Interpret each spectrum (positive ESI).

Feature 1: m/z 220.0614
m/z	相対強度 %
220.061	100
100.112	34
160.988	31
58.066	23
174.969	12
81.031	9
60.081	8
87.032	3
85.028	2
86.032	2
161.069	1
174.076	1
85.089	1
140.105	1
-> Neutral losses: C3H9N to 160.988. Tentative composition C6H15NNaO4S+. This ion alone may not settle the call. Retention time: 0.3 min.

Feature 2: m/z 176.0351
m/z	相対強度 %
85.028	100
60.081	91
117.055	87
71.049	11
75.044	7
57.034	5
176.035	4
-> [M+Na]+ of C4H11NO3S; best candidate, uncertain: 2-(Dimethylamino)ethanesulfonic acid, CN(C)CCS(=O)(=O)O. Likely class: Organic sulfonic acids and derivatives. This ion alone may not settle the call. Retention time: 0.4 min.

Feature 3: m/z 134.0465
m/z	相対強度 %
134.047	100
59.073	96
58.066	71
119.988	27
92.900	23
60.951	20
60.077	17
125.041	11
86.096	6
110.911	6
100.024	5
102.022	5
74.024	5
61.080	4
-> Tentative composition C5H4N5+. This ion alone may not settle the call. Retention time: 0.4 min.

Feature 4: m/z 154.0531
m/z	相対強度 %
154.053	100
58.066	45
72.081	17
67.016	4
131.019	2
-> Ranked ion formulas (unconfirmed): C4H12NO3S+ (50% of fragment height). Under C4H12NO3S+: fragments: 72.081 C4H10N+, 58.066 C3H8N+. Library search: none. Retention time: 0.4 min.

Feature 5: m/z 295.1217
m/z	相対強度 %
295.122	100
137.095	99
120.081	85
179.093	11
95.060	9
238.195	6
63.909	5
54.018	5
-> Fragments with one fitting formula: 120.081 C8H10N+, 95.060 C5H7N2+. Commonly read as 120.081 (phenylalanine immonium), though other structures fit. Ranked ion formulas (unconfirmed): C13H19N4O2S+ (78% of fragment height). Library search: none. Retention time: 0.6 min.

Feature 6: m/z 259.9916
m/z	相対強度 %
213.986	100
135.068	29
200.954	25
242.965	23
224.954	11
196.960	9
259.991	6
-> Neutral losses: NH3 to 242.965, H2O + NH3 to 224.954, CH2O2 to 213.986. [M+H]+ of C9H10BrNO3, probably 3-Bromo-tyrosine, NC(Cc1ccc(O)c(Br)c1)C(=O)O. Likely class: Carboxylic acids and derivatives. Retention time: 0.6 min.
Candidates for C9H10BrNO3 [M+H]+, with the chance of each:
  3-Bromo-tyrosine, NC(Cc1ccc(O)c(Br)c1)C(=O)O (0.75)
  something else (0.25)

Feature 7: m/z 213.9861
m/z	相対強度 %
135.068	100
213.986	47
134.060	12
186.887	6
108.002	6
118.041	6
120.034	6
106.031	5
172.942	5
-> Likely formula C8H8BrNO ([M+H]+, ion C8H9BrNO+). Retention time: 0.6 min.

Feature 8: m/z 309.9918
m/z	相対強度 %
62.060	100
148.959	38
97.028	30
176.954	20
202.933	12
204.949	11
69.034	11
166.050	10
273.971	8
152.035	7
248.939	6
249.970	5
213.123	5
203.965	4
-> Fragments with one fitting formula: 97.028 C5H5O2+, 69.034 C4H5O+, 62.060 C2H8NO+. No formula scored well. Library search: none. Retention time: 0.6 min.

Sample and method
Source given for the study: environmental samples
MS platform: Q Exactive
Run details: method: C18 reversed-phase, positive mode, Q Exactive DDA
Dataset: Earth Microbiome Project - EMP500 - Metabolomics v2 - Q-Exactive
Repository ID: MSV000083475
